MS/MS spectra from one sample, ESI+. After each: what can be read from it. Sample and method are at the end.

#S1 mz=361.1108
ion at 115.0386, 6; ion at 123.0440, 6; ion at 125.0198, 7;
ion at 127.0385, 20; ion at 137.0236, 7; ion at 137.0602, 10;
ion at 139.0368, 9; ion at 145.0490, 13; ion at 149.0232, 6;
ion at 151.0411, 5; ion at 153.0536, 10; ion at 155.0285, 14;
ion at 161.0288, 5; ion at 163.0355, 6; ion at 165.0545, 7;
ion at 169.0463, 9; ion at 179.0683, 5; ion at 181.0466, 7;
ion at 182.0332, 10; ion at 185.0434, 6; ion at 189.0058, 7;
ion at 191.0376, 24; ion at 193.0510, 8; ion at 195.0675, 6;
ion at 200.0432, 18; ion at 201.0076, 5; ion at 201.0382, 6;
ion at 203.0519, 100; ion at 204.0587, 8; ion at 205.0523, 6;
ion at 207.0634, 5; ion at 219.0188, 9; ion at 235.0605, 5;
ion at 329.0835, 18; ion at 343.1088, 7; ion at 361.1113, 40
Ion formula probably C13H22NaO10+. Confidence 0.56. Elutes at 0.4 min.
Assigned peaks: 361.1113 C13H22NaO10+ precursor; 329.0835 C12H18NaO9+ (loss of CH4O); 235.0605 C12H11O5+; 203.0519 C6H12NaO6+; 201.0382 C8H9O6+; 185.0434 C8H9O5+; 181.0466 C7H10NaO4+; 179.0683 C8H12NaO3+; 169.0463 C6H10NaO4+; 165.0545 C9H9O3+; 163.0355 C7H8NaO3+; 153.0536 C8H9O3+; 149.0232 C8H5O3+; 145.0490 C6H9O4+; 139.0368 C5H8NaO3+; 137.0602 C8H9O2+; 137.0236 C7H5O3+; 127.0385 C6H7O3+; 125.0198 C4H6NaO3+; 123.0440 C7H7O2+; 115.0386 C5H7O3+

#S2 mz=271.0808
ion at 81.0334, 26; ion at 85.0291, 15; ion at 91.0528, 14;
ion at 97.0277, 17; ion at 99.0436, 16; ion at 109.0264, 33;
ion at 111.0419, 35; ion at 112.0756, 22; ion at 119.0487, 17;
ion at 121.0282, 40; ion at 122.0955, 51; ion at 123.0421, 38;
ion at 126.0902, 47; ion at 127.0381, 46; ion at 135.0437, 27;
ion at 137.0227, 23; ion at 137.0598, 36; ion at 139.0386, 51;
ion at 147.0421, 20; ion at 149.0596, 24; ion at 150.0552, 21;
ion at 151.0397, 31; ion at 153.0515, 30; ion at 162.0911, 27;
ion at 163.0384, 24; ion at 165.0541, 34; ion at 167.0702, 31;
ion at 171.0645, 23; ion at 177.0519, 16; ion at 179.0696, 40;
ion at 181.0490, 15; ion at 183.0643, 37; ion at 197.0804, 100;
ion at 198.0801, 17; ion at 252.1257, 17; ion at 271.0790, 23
Ion formula probably C12H15O7+. Confidence 0.76. Elutes at 0.3 min.
Assigned peaks: 271.0790 C12H15O7+ precursor; 197.0804 C10H13O4+ (loss of C2H2O3); 183.0643 C9H11O4+ (loss of C3H4O3); 181.0490 C9H9O4+ (loss of C3H6O3); 179.0696 C10H11O3+ (loss of C2H4O4); 171.0645 C8H11O4+; 167.0702 C9H11O3+; 165.0541 C9H9O3+; 163.0384 C9H7O3+; 149.0596 C9H9O2+; 139.0386 C7H7O3+; 137.0598 C8H9O2+; 137.0227 C7H5O3+; 135.0437 C8H7O2+; 127.0381 C6H7O3+; 121.0282 C7H5O2+; 119.0487 C8H7O+; 99.0436 C5H7O2+; 97.0277 C5H5O2+; 85.0291 C4H5O2+; 81.0334 C5H5O+
Chance of each structure: COC(=O)C=Cc1oc(=O)c(CO)c(OC)c1CO as [M+H]+: 0.19; CC(=O)OC1C2OC(=O)C3=COC(O)C(C32)C1(C)O as [M+H]+: 0.04; 2-(2,3-dihydroxyphenoxy)-6-(hydroxymethyl)oxane-3,4,5-triol, OCC1OC(Oc2cccc(O)c2O)C(O)C(O)C1O as [M+H-H2O]+: 0.04; something else: 0.73

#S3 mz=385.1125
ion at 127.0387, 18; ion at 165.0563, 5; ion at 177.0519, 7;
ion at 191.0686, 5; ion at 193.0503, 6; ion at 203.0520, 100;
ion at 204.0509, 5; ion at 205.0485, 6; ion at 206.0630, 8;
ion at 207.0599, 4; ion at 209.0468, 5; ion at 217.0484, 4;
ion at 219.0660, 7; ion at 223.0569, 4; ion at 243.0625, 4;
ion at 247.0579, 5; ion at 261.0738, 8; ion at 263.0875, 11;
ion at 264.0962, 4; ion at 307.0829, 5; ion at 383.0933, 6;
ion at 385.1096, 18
Ion formula probably C15H22NaO10+. A better scan would help confirm this. Confidence 0.74. Elutes at 0.7 min.
Assigned peaks: 385.1096 C15H22NaO10+ precursor; 263.0875 C12H16NaO5+; 247.0579 C11H12NaO5+; 205.0485 C11H9O4+; 203.0520 C6H12NaO6+; 177.0519 C8H10NaO3+; 127.0387 C6H7O3+

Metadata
Source given for the study: food fermentation metagenome
Acquired on: maXis
Preparation in this study: Standard ethanol extraction of foods; C18 reversed-phase UHPLC on Bruker maXis Impact QTOF, positive polarity data-dependent MS/MS.
Method: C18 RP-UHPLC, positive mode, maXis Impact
Extract: ethanol
Dataset: GFOP - Food - Plate6 chocolate tea egg
